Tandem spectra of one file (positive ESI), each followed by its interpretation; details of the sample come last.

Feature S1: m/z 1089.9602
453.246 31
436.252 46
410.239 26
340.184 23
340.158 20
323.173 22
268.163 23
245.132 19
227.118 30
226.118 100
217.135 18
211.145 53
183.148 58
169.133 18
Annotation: No annotation. Elutes at 5.1 min.

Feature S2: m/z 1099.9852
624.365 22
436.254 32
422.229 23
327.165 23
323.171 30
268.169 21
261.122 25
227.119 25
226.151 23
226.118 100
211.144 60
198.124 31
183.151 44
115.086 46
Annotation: No confident match or formula. Elutes at 5.1 min.

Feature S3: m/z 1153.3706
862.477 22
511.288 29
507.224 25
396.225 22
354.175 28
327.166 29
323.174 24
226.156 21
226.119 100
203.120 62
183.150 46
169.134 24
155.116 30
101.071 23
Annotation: Small ions: 169.134 C9H17N2O+, 101.071 C4H9N2O+. Elutes at 5.2 min.

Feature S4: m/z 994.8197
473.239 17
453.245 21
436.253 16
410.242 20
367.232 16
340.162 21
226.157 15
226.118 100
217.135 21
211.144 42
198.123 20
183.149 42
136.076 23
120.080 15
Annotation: Small ions: 136.076 C8H10NO+. Elutes at 5.0 min.

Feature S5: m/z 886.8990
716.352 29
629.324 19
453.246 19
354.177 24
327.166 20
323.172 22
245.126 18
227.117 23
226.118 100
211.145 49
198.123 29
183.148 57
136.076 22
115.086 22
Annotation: Small ions: 115.086 C5H11N2O+. Elutes at 5.0 min.

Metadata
Sample origin: Homo sapiens
Mass spectrometer: maXis
Sample: material: breast milk; clinical group: healthy; extract: methanol-water (4:1); method: positive ESI, C18 RP-UPLC, maXis Impact, 10 uL injection
Tags: breast milk, GNPS, SEED CMI
